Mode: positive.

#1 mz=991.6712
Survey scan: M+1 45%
small, <10%: 510.417 [C30H56NO5+]; 599.383 [C29H61O8P2+]
large, >10%: 478.357 [C25H54NO3P2+]; 496.365 [C28H50NO6+]
Annotation: Best ion formula, uncertain: C48H101N2O14P2+. Another ion of the same compound would help confirm this. Confidence 0.87. RT = 87.0 min Energy setting: 35.

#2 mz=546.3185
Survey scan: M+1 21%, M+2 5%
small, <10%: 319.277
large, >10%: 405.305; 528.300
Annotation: Best ion formula, uncertain: C27H49NO8P+. RT = 87.7 min Energy setting: 35.

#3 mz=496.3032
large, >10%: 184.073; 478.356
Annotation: Best ion formula, uncertain: C23H47NO8P+. Some main peaks are unassigned, so the spectrum may be mixed. The spectrum may be mixed. RT = 86.9 min Energy setting: 35.

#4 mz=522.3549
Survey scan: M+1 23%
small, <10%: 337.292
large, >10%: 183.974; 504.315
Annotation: The ion is C26H53NO7P+. This scan alone may not settle the call. Some main peaks are unassigned, so the spectrum may be mixed. RT = 87.9 min Energy setting: 35.

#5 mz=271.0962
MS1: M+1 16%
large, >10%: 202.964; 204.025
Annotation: The ion is C16H15O4+. This scan alone may not settle the call. Some main peaks are unassigned, so the spectrum may be mixed. RT = 87.0 min Energy setting: 35.

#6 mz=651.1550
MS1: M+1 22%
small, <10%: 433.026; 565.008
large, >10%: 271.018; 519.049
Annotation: The ion is C29H31O17+. This scan alone may not settle the call. Some main peaks are unassigned, so the spectrum may be mixed. RT = 87.8 min Energy setting: 35.

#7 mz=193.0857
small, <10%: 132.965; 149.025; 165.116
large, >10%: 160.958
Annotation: The ion is C11H13O3+. This scan alone may not settle the call. Some main peaks are unassigned, so the spectrum may be mixed. RT = 87.2 min Energy setting: 35.

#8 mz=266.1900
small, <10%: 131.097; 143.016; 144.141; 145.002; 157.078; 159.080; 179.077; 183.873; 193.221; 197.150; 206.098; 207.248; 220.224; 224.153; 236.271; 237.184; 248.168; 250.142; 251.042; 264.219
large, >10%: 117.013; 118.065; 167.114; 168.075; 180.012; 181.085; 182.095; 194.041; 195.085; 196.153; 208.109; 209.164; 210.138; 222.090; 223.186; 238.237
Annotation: Best ion formula, uncertain: C19H24N+. Another ion of the same compound would help confirm this. Some main peaks are unassigned, so the spectrum may be mixed. RT = 87.6 min Energy setting: 35.

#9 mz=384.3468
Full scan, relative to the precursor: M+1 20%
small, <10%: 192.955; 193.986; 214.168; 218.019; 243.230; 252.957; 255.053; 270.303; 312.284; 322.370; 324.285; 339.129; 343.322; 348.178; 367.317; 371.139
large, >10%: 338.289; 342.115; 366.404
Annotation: Best ion formula, uncertain: C23H46NO3+. Some main peaks are unassigned, so the spectrum may be mixed. RT = 88.1 min Energy setting: 35.

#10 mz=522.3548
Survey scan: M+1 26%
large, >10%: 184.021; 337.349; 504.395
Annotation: Best ion formula, uncertain: C26H53NO7P+. This scan alone may not settle the call. Some main peaks are unassigned, so the spectrum may be mixed. RT = 87.5 min Energy setting: 35.

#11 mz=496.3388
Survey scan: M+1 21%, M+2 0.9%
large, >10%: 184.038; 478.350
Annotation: Best ion formula, uncertain: C24H51NO7P+. This scan alone may not settle the call. Some main peaks are unassigned, so the spectrum may be mixed. RT = 87.2 min Energy setting: 35.

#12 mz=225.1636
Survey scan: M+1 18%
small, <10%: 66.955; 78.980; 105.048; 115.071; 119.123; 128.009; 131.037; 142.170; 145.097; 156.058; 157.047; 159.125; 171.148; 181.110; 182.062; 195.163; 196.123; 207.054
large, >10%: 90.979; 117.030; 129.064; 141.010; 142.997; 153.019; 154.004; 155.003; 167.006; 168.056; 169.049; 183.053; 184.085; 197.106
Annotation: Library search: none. No formula scored well. RT = 87.6 min Energy setting: 35.

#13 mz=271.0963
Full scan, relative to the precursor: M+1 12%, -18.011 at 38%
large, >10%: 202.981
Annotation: The ion is C16H15O4+. This scan alone may not settle the call. Some main peaks are unassigned, so the spectrum may be mixed. RT = 86.9 min Energy setting: 35.

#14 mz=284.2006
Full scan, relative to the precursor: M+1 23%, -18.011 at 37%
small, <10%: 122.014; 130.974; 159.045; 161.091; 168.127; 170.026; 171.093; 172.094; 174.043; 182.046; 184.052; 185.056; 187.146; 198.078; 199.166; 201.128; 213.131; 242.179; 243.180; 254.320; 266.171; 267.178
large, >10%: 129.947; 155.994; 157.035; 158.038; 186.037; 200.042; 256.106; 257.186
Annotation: The ion is C19H26NO+. This scan alone may not settle the call. Some main peaks are unassigned, so the spectrum may be mixed. RT = 87.6 min Energy setting: 35.

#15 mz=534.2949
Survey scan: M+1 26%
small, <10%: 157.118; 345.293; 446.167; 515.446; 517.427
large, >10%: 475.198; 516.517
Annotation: Best ion formula, uncertain: C24H50KNO7P+. Another ion of the same compound would help confirm this. Some main peaks are unassigned, so the spectrum may be mixed. RT = 87.0 min Energy setting: 35.

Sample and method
Listed for the study as a whole: Petroselinum crispum, blank sample
Mass spectrometer: LTQ-FT (Thermo Fisher Scientific)
This injection: cultivar: Paramount; tissue: shoot; treatment: greenhouse grown, 34S labeled
Title: LC-MS analysis of parsley
Repository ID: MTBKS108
